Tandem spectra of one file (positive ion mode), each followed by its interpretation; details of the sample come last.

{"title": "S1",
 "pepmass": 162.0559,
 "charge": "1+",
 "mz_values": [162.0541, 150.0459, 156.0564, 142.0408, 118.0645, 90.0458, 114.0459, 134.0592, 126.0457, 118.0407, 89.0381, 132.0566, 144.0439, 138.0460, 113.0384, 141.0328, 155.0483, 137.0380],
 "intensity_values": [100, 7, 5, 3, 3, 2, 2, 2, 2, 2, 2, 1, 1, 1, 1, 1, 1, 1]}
Ion formula C9H8NO2+; adduct and structure open. Observed at 7 s.

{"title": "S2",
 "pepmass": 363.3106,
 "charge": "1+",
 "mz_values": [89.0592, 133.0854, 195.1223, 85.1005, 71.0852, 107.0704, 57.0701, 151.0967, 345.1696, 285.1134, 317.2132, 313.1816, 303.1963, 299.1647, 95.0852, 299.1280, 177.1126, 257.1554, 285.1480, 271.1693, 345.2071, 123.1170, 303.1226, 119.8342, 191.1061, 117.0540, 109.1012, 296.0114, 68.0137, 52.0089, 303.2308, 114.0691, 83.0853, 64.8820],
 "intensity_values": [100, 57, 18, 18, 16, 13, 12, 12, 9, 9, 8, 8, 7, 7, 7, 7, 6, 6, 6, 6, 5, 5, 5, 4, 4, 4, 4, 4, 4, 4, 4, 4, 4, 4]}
Likely 3,6,9,12-Tetraoxatetracosan-1-ol, CCCCCCCCCCCCOCCOCCOCCOCCO or a close isomer (C20H42O5, [M+H]+). Likely class: Organooxygen compounds. Estimated probability 0.89. Observed at 10 s.
Ranked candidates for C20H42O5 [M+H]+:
3,6,9,12-Tetraoxatetracosan-1-ol, CCCCCCCCCCCCOCCOCCOCCOCCO (31%)
2-[2-[2-[2-(3-methylundecoxy)ethoxy]ethoxy]ethoxy]ethanol, CCCCCCCCC(C)CCOCCOCCOCCOCCO (4%)
other (65%)
Peaks:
m/z 195.1223 C8H19O5+ loss of C12H24
m/z 151.0967 C6H15O4+
m/z 123.1170 C9H15+
m/z 117.0540 C5H9O3+
m/z 109.1012 C8H13+
m/z 107.0704 C4H11O3+
m/z 95.0852 C7H11+
m/z 85.1005 C6H13+
m/z 71.0852 C5H11+
m/z 57.0701 C4H9+

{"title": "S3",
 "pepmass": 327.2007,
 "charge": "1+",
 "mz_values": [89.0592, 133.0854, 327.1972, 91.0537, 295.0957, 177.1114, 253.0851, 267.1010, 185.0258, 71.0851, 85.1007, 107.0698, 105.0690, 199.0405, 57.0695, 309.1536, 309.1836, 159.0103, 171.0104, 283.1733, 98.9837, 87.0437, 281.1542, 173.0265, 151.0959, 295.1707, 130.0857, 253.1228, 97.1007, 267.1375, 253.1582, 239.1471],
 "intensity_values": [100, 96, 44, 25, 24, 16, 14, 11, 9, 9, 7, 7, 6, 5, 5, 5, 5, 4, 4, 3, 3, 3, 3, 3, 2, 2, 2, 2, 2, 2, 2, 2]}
Likely heptaethylene glycol, OCCOCCOCCOCCOCCOCCOCCO or a close isomer (C14H30O8, [M+H]+). Estimated probability 0.82. Observed at 13 s.
Ranked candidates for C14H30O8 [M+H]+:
heptaethylene glycol, OCCOCCOCCOCCOCCOCCOCCO (44%)
other (56%)
Peaks:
m/z 327.1972 C14H31O8+ precursor
m/z 177.1114 C8H17O4+ loss of C6H14O4
m/z 133.0854 C6H13O3+ loss of C8H18O5
m/z 107.0698 C4H11O3+
m/z 105.0690 C8H9+
m/z 91.0537 C7H7+
m/z 89.0592 C4H9O2+
m/z 85.1007 C6H13+
m/z 71.0851 C5H11+
m/z 57.0695 C4H9+

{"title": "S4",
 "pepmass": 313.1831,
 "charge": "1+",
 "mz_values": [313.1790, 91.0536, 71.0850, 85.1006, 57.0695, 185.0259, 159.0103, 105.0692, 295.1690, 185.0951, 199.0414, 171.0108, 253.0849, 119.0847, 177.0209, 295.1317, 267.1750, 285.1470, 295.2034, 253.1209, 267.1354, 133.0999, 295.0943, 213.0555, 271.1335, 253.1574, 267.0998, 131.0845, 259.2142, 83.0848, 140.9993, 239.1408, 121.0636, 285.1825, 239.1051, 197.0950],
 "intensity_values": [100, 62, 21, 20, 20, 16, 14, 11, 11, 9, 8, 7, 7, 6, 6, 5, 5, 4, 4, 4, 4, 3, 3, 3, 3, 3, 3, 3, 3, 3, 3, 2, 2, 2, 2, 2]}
Ranked ion formulas (unconfirmed): C17H29O3S+ 0.88. Assuming C17H29O3S+: peaks explained: 199.0414 C9H11O3S+, 185.0259 C8H9O3S+, 171.0108 C7H7O3S+, 159.0103 C6H7O3S+, 140.9993 C6H5O2S+, 133.0999 C10H13+, 131.0845 C10H11+, 119.0847 C9H11+, 105.0692 C8H9+, 91.0536 C7H7+, 85.1006 C6H13+, 83.0848 C6H11+, 71.0850 C5H11+, 57.0695 C4H9+. Observed at 14 s.

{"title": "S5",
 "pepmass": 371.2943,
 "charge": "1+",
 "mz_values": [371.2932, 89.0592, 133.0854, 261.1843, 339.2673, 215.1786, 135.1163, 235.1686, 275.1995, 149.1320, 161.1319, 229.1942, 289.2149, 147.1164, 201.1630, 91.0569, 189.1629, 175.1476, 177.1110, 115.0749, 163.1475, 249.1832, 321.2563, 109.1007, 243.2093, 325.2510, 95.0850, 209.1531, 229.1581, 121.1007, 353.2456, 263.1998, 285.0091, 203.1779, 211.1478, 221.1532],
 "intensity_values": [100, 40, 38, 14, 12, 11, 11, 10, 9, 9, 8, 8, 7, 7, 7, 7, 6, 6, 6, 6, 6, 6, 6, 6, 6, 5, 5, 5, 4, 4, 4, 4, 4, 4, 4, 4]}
Likely Methyl Deoxycholate, COC(=O)CCC(C)C1CCC2C3CCC4CC(O)CCC4(C)C3CC(O)C12C or a close isomer (C25H42O4, [M+H-2H2O]+). Likely class: Steroids and steroid derivatives. Estimated probability 0.73. Observed at 14 s.
Ranked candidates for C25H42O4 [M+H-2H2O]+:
Methyl Deoxycholate, COC(=O)CCC(C)C1CCC2C3CCC4CC(O)CCC4(C)C3CC(O)C12C (12%)
COC(=O)CCC(C)C1CCC2C3C(O)CC4CC(O)CCC4(C)C3CCC12C (4%)
other (84%)
Peaks:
m/z 371.2932 C25H39O2+ precursor
m/z 339.2673 C24H35O+ loss of CH4O
m/z 325.2510 C23H33O+ loss of C2H6O
m/z 321.2563 C24H33+ loss of CH6O2
m/z 289.2149 C19H29O2+ loss of C6H10
m/z 275.1995 C18H27O2+ loss of C7H12
m/z 263.1998 C17H27O2+ loss of C8H12
m/z 261.1843 C17H25O2+ loss of C8H14
m/z 249.1832 C16H25O2+ loss of C9H14
m/z 243.2093 C18H27+ loss of C7H12O2
m/z 235.1686 C15H23O2+ loss of C10H16
m/z 229.1942 C17H25+ loss of C8H14O2
m/z 229.1581 C16H21O+ loss of C9H18O
m/z 221.1532 C14H21O2+ loss of C11H18
m/z 215.1786 C16H23+ loss of C9H16O2
m/z 211.1478 C16H19+ loss of C9H20O2
m/z 209.1531 C13H21O2+ loss of C12H18
m/z 203.1779 C15H23+ loss of C10H16O2
m/z 201.1630 C15H21+ loss of C10H18O2
m/z 189.1629 C14H21+ loss of C11H18O2
m/z 175.1476 C13H19+ loss of C12H20O2
m/z 163.1475 C12H19+
m/z 161.1319 C12H17+
m/z 149.1320 C11H17+
m/z 147.1164 C11H15+
m/z 135.1163 C10H15+
m/z 121.1007 C9H13+
m/z 115.0749 C6H11O2+
m/z 109.1007 C8H13+
m/z 95.0850 C7H11+

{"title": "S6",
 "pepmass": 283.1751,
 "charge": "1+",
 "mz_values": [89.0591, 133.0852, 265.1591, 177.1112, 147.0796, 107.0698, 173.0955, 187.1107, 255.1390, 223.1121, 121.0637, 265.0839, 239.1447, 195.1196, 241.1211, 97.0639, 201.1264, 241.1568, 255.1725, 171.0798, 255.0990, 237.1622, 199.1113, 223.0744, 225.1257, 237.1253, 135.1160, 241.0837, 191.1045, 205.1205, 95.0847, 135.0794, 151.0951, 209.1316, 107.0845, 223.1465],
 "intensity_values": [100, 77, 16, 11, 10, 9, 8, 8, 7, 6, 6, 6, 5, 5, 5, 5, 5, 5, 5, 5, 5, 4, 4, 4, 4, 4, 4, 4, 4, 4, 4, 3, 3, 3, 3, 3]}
Ranked ion formulas (unconfirmed): C12H27O7+ 0.61. Top candidate: [M+H]+ of C12H26O7. Assuming C12H27O7+: main product ions: 177.1112 C8H17O4+, 147.0796 C10H11O+, 133.0852 C6H13O3+, 121.0637 C8H9O+, 107.0698 C4H11O3+, 97.0639 C6H9O+, 89.0591 C4H9O2+. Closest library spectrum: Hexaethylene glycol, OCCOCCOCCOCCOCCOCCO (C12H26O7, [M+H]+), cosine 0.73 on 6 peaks; too weak to name it. Observed at 17 s.

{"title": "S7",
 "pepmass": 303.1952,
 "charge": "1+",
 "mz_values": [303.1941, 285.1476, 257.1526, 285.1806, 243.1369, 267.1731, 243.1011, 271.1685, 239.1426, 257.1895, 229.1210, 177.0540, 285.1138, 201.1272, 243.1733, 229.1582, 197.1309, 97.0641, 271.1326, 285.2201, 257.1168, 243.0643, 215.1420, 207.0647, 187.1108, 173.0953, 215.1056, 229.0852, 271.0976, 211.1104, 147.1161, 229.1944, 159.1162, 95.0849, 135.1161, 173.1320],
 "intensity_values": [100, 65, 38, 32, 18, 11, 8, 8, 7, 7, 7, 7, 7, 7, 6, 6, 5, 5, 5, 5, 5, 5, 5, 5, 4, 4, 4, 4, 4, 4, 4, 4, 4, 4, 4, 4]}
Ion formula C19H27O3+; adduct and structure open. Observed at 20 s.

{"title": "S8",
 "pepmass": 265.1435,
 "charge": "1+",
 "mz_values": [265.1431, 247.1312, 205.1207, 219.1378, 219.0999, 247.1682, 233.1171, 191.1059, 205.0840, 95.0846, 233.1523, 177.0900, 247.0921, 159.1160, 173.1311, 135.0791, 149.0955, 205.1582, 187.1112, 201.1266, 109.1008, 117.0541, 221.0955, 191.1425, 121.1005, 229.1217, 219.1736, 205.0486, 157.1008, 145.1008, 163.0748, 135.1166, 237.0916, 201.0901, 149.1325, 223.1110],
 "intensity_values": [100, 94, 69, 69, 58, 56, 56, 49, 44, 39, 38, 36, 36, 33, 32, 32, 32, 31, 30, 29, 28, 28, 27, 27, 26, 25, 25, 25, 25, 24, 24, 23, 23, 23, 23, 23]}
Ion C15H21O4+, likely [M+H]+ of C15H20O4; structure open. Estimated probability 0.80. Observed at 21 s.
Peaks:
m/z 265.1431 C15H21O4+ precursor
m/z 247.1312 C15H19O3+ loss of H2O
m/z 233.1171 C14H17O3+ loss of CH4O
m/z 229.1217 C15H17O2+ loss of 2 H2O
m/z 219.1378 C14H19O2+ loss of CH2O2
m/z 219.0999 C13H15O3+ loss of C2H6O
m/z 205.1207 C13H17O2+ loss of C2H4O2
m/z 201.1266 C14H17O+ loss of CH2O2 + H2O
m/z 201.0901 C13H13O2+ loss of C2H8O2
m/z 191.1425 C13H19O+ loss of C2H2O3
m/z 191.1059 C12H15O2+ loss of C3H6O2
m/z 187.1112 C13H15O+ loss of C2H6O3
m/z 177.0900 C11H13O2+ loss of C4H8O2
m/z 173.1311 C13H17+ loss of C2H4O4
m/z 163.0748 C10H11O2+ loss of C5H10O2
m/z 159.1160 C12H15+ loss of C3H6O4
m/z 157.1008 C12H13+ loss of C3H8O4
m/z 149.1325 C11H17+ loss of C4H4O4
m/z 149.0955 C10H13O+ loss of C5H8O3
m/z 145.1008 C11H13+ loss of C4H8O4
m/z 135.1166 C10H15+ loss of C5H6O4
m/z 135.0791 C9H11O+ loss of C6H10O3
m/z 121.1005 C9H13+ loss of C6H8O4
m/z 117.0541 C5H9O3+ loss of C10H12O
m/z 109.1008 C8H13+ loss of C7H8O4
m/z 95.0846 C7H11+ loss of C8H10O4

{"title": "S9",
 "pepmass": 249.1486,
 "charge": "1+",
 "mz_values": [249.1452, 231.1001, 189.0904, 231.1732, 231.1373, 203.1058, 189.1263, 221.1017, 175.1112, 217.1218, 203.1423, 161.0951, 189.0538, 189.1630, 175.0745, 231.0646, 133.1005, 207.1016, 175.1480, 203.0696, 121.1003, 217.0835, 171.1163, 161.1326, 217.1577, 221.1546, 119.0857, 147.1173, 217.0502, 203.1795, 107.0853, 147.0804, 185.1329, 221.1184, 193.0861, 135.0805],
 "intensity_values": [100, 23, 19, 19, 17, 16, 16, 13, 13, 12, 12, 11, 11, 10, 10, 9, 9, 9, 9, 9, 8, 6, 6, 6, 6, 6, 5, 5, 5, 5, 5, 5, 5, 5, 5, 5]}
Precursor loses H2O to 231.1373, CH4O to 217.1218, C2H6O to 203.1058, C2H4O2 to 189.1263. Small ions: 171.1163 C13H15+, 161.0951 C11H13O+, 133.1005 C10H13+, 121.1003 C9H13+, 107.0853 C8H11+. Observed at 21 s.

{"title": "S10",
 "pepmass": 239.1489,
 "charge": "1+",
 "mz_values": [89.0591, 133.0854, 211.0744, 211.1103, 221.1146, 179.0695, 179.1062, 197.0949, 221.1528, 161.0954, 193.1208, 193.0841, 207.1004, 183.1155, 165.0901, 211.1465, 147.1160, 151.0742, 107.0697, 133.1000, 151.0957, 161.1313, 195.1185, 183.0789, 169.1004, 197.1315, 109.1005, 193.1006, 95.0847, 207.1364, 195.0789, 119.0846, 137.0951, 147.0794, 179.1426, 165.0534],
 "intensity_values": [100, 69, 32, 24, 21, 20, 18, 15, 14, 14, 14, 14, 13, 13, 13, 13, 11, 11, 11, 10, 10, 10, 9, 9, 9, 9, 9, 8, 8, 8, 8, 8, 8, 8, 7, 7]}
Small ions: 151.0957 C6H15O4+, 133.0854 C6H13O3+, 107.0697 C4H11O3+, 89.0591 C4H9O2+. Observed at 22 s.

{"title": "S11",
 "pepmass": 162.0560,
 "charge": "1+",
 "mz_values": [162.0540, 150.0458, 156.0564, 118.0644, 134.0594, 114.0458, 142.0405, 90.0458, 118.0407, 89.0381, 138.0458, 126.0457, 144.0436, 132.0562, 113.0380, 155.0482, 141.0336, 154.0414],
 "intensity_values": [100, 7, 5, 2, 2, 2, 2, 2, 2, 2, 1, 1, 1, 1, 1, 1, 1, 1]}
Precursor loses H2O to 144.0436, CO to 134.0594, CO2 to 118.0644. Small ions: 118.0644 C8H8N+, 113.0380 C9H5+, 89.0381 C7H5+. Observed at 32 s.

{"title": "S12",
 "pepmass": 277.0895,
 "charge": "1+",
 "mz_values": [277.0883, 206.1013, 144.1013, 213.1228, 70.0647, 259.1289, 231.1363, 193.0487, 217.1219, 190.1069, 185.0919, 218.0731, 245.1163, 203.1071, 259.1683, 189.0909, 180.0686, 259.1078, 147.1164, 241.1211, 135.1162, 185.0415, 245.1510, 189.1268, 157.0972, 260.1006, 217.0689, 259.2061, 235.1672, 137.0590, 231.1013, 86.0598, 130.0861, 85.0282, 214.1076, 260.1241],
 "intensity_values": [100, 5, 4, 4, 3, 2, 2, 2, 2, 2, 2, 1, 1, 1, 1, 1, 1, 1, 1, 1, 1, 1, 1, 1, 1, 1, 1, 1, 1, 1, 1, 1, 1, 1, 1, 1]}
Small ions: 147.1164 C11H15+, 135.1162 C10H15+, 130.0861 C6H12NO2+, 86.0598 C4H8NO+, 85.0282 C4H5O2+, 70.0647 C4H8N+. Observed at 38 s.

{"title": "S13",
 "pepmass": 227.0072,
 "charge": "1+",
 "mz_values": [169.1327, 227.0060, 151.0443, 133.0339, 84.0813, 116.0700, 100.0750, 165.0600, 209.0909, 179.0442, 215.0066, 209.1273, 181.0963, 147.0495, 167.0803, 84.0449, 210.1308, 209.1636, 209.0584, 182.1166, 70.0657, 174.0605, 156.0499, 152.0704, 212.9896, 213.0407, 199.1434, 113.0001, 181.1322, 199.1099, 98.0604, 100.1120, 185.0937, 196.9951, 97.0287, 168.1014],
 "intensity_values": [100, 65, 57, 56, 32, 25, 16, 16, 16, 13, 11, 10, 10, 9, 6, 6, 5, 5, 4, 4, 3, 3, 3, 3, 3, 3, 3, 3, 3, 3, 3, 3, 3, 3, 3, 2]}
Not annotated. Observed at 38 s.

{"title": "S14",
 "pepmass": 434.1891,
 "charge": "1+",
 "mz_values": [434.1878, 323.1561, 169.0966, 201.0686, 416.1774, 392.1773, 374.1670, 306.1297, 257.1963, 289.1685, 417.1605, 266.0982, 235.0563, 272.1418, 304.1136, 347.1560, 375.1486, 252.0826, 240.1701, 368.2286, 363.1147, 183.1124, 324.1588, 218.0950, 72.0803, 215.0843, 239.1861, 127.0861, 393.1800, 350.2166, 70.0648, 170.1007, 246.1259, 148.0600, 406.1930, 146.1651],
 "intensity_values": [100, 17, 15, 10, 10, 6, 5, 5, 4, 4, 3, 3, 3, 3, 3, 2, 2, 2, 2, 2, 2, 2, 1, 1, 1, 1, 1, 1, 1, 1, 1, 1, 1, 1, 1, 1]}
Precursor loses NH3 to 417.1605, H2O to 416.1774, C2H2O to 392.1773, C2H4O2 to 374.1670. Small ions: 169.0966 C8H13N2O2+, 127.0861 C6H11N2O+, 72.0803 C4H10N+, 70.0648 C4H8N+. Ranked ion formulas (unconfirmed): C25H28N3O2S+ 0.25. Observed at 39 s.

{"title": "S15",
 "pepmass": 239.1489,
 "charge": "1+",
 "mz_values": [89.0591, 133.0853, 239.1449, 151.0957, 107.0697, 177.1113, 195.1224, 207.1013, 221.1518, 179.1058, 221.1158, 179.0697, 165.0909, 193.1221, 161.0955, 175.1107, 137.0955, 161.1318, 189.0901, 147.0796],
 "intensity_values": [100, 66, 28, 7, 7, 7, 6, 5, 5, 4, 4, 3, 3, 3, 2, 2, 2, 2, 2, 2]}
Likely pentaethylene glycol, OCCOCCOCCOCCOCCO or a close isomer (C10H22O6, [M+H]+). Likely class: Organooxygen compounds. Estimated probability 0.79. Observed at 47 s.
Ranked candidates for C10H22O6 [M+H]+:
pentaethylene glycol, OCCOCCOCCOCCOCCO (49%)
other (51%)
Peaks:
m/z 195.1224 C8H19O5+ loss of C2H4O
m/z 177.1113 C8H17O4+ loss of C2H6O2
m/z 151.0957 C6H15O4+ loss of C4H8O2
m/z 133.0853 C6H13O3+ loss of C4H10O3
m/z 107.0697 C4H11O3+ loss of C6H12O3
m/z 89.0591 C4H9O2+ loss of C6H14O4

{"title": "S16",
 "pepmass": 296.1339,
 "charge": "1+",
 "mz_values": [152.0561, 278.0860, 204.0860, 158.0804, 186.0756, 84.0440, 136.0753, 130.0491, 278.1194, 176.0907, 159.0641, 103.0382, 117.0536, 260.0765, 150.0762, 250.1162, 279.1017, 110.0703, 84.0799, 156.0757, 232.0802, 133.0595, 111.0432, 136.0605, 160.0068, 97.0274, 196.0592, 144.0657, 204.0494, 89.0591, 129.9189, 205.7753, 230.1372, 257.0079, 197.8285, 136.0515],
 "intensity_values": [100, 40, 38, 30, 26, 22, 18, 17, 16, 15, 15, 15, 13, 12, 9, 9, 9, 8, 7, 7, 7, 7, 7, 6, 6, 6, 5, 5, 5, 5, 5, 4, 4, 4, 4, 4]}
Ion formula C11H22NO8+; adduct and structure open. Likely class: Carboxylic acids and derivatives. A better scan would help confirm this. Estimated probability 0.94. Observed at 47 s.
Peaks:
m/z 232.0802 C9H14NO6+ loss of C2H8O2
m/z 204.0860 C8H14NO5+ loss of C3H8O3
m/z 196.0592 C9H10NO4+ loss of C2H12O4
m/z 186.0756 C8H12NO4+ loss of C3H10O4
m/z 176.0907 C7H14NO4+ loss of C4H8O4
m/z 159.0641 C7H11O4+ loss of C4H11NO4
m/z 158.0804 C7H12NO3+ loss of C4H10O5
m/z 150.0762 C5H12NO4+ loss of C6H10O4
m/z 144.0657 C6H10NO3+ loss of C5H12O5
m/z 136.0753 C8H10NO+ loss of C3H12O7
m/z 136.0605 C4H10NO4+ loss of C7H12O4
m/z 130.0491 C5H8NO3+ loss of C6H14O5
m/z 117.0536 C5H9O3+ loss of C6H13NO5
m/z 111.0432 C6H7O2+ loss of C5H15NO6
m/z 103.0382 C4H7O3+ loss of C7H15NO5
m/z 97.0274 C5H5O2+ loss of C6H17NO6
m/z 89.0591 C4H9O2+
m/z 84.0799 C5H10N+
m/z 84.0440 C4H6NO+

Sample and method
Source given for the study: environmental samples
Instrument: LTQ Orbitrap Elite
Latitude and longitude as deposited: 32.55 N, 117.08 W
Extract: PPL solid-phase extraction
Setting: river water (Tijuana River)
Site: Tijuana River
Method: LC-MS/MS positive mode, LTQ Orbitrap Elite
Material: seawater or river water
Title: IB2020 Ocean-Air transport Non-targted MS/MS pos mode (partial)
